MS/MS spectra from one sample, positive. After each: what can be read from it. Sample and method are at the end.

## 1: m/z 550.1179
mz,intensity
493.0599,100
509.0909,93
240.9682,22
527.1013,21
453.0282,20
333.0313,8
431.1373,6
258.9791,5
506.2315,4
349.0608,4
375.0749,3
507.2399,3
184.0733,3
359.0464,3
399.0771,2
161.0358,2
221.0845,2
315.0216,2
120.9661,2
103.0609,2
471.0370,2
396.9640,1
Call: Tentative formulas, best first: C28H26NO7P2+ (score 0.82, explains 82%). The first would be C28H25NO7P2 as [M+H]+. If C28H26NO7P2+: main product ions: 509.0909 C26H23O7P2+, 493.0599 C25H19O7P2+, 453.0282 C22H15O7P2+, 333.0313 C19H10O4P+. Retention time: 14.4 min.

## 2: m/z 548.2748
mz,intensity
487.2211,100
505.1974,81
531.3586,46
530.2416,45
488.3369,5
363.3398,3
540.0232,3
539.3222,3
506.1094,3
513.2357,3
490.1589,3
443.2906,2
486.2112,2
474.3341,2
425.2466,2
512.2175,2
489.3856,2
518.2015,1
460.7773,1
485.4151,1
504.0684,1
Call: Likely the lipid LPE 22:6 (C27H44NO7P, [M+Na]+). Another ion of the same compound would help confirm this. Estimated probability 0.85. Retention time: 14.8 min.
Peak assignments: 487.2211 C25H37NaO6P+ (C2H7NO lost)

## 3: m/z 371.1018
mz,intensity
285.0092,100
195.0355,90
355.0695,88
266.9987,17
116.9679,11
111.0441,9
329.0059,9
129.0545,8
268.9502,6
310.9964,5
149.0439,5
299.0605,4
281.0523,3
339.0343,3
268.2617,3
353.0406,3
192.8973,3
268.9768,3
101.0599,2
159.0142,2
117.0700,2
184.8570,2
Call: Likely siloxane background ion. Estimated probability 0.95. Retention time: 15.0 min.

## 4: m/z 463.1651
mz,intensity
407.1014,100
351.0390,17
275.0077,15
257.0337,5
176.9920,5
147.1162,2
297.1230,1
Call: Tentative formulas, best first: C29H23N2O4+ (score 0.55, explains 91%). The first would be C29H22N2O4 as [M+H]+. Neutral losses: C4H8 to 407.1014. Retention time: 15.1 min.

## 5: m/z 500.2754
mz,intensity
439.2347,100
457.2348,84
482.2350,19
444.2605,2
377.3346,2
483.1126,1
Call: Ion formula C23H44NNaO7P+; adduct and structure open. This scan alone may not settle the call. Some main peaks are unassigned, so the spectrum may be mixed. Retention time: 15.5 min.

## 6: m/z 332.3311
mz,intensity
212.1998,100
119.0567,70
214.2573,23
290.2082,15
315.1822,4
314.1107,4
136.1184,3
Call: Ion formula C23H42N+; adduct and structure open. This scan alone may not settle the call. Retention time: 15.8 min.

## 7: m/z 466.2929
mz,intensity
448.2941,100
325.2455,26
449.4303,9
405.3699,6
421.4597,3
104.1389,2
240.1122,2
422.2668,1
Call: Ion formula C22H45NO7P+; adduct and structure open. This scan alone may not settle the call. Some main peaks are unassigned, so the spectrum may be mixed. Retention time: 16.5 min.

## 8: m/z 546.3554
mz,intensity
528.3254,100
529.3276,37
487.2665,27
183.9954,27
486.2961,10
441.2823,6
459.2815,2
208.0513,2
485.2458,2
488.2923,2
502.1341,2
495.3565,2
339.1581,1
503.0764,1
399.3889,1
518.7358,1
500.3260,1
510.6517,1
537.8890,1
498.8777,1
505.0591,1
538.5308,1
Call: Ion formula C28H53NO7P+; adduct and structure open. This scan alone may not settle the call. Retention time: 17.3 min.

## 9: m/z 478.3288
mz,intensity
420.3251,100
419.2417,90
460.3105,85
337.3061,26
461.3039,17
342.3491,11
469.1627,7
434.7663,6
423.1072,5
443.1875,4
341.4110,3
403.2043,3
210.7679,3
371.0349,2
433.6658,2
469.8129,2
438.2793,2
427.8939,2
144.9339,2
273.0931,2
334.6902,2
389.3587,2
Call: Tentative composition C24H49NO6P+. Another ion of the same compound would help confirm this. Retention time: 17.4 min.

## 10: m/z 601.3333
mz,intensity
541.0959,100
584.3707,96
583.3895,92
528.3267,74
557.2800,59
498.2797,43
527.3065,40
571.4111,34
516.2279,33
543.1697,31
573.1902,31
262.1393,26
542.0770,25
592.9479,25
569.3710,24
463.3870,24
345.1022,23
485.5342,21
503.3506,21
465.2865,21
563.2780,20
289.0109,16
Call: Tentative composition C27H54O12P+. Another ion of the same compound would help confirm this. Retention time: 17.6 min.

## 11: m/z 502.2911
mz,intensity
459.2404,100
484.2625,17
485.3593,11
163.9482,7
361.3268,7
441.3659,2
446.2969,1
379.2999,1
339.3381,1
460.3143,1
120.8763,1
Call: Ion formula C23H46NNaO7P+; adduct and structure open. This scan alone may not settle the call. Some main peaks are unassigned, so the spectrum may be mixed. Retention time: 17.8 min.

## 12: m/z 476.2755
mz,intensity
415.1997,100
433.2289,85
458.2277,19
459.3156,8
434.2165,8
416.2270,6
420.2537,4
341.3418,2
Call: Ion formula C21H44NNaO7P+; adduct and structure open. This scan alone may not settle the call. Some main peaks are unassigned, so the spectrum may be mixed. Retention time: 17.9 min.

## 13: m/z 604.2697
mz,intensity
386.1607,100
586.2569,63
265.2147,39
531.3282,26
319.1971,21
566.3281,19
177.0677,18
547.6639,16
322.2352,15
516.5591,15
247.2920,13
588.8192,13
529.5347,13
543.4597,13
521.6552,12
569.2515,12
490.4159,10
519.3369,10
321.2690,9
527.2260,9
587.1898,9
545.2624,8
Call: Unknown. Retention time: 18.6 min.

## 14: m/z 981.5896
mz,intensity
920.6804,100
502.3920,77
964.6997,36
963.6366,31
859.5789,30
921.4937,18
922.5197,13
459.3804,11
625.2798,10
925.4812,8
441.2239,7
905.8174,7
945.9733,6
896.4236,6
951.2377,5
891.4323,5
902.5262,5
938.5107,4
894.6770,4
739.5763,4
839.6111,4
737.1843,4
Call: Tentative composition C46H92N2NaO14P2+. Another ion of the same compound would help confirm this. Some main peaks are unassigned, so the spectrum may be mixed. Retention time: 19.0 min.

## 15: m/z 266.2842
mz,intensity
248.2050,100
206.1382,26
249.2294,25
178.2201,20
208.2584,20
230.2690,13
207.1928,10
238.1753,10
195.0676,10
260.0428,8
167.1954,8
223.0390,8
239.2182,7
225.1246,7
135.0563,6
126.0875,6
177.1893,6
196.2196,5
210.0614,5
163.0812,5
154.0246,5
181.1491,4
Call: Tentative composition C18H36N+. Some main peaks are unassigned, so the spectrum may be mixed. Retention time: 20.0 min.

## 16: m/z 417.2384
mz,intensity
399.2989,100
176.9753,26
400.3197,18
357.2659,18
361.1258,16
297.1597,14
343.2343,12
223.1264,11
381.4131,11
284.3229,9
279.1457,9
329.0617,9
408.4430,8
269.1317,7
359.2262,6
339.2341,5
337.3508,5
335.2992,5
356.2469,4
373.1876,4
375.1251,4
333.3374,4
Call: Ion formula C19H39NaO6P+; adduct and structure open. This scan alone may not settle the call. Retention time: 20.3 min.

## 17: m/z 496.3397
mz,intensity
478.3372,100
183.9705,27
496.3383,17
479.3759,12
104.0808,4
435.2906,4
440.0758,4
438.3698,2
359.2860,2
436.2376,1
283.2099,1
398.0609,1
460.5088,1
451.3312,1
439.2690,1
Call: Ion formula C24H51NO7P+; adduct and structure open. This scan alone may not settle the call. Some main peaks are unassigned, so the spectrum may be mixed. Retention time: 20.3 min.

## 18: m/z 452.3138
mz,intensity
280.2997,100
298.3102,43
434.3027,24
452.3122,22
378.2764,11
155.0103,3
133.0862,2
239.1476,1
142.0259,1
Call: Tentatively the lipid LPE O-17:1 (C22H46NO6P, [M+H]+). Estimated probability 0.64. Retention time: 21.8 min.
Peak assignments: 280.2997 C19H38N+; 298.3102 C19H40NO+; 378.2764 C19H41NO4P+ (C3H6O2 lost); 434.3027 C22H45NO5P+ (H2O lost); 452.3122 C22H47NO6P+ (precursor)

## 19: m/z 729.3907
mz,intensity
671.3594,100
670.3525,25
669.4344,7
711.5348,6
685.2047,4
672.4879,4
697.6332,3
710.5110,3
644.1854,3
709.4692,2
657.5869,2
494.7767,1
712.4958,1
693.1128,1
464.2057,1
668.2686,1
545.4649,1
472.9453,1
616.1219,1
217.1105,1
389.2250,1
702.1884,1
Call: Tentative formulas, best first: C46H53N2O6+ (score 0.08, explains 41%). Retention time: 21.9 min.

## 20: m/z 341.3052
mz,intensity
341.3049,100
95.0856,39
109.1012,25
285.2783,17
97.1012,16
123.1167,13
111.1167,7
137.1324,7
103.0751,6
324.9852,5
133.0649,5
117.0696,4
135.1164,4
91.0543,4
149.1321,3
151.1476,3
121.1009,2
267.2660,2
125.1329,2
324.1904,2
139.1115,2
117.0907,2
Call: Likely the lipid MG 18:0 (C21H42O4, [M+H-H2O]+). Estimated probability 0.81. Retention time: 22.0 min.
Peak assignments: 91.0543 C7H7+; 95.0856 C7H11+; 97.1012 C7H13+; 103.0751 C5H11O2+; 109.1012 C8H13+; 111.1167 C8H15+; 117.0696 C9H9+; 117.0907 C6H13O2+; 121.1009 C9H13+; 123.1167 C9H15+; 125.1329 C9H17+; 135.1164 C10H15+; 137.1324 C10H17+; 139.1115 C9H15O+; 149.1321 C11H17+; 151.1476 C11H19+; 285.2783 C18H37O2+ (C3H4O lost); 341.3049 C21H41O3+ (precursor)

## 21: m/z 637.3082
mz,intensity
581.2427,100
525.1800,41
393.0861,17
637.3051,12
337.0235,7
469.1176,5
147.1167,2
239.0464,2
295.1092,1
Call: Tentative formulas, best first: C29H49O15+ (score 0.53, explains 92%). The first would be C29H48O15 as [M+H]+. If C29H49O15+: fragments: 581.2427 C25H41O15+, 525.1800 C21H33O15+, 469.1176 C17H25O15+, 393.0861 C11H21O15+, 337.0235 C7H13O15+. Retention time: 22.1 min.

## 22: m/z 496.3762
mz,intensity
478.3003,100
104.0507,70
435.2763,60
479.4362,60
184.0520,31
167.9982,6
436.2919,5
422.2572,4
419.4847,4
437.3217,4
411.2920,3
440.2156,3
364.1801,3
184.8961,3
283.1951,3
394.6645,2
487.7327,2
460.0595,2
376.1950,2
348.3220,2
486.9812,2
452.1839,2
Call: Ion formula C25H55NO6P+; adduct and structure open. This scan alone may not settle the call. Some main peaks are unassigned, so the spectrum may be mixed. Retention time: 22.5 min.

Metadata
Source: Homo sapiens
Instrument: LTQ Orbitrap Velos
Material: cultured lung cells, lipid extract
Treatment: pandemic H1N1 influenza virus (Cal04)
Extract: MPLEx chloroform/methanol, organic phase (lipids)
Time: 7 h
Strain: Calu-3
Method: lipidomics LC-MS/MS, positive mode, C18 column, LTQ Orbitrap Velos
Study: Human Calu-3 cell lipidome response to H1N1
Keywords: omics, lipidomics, H7N9
Accession: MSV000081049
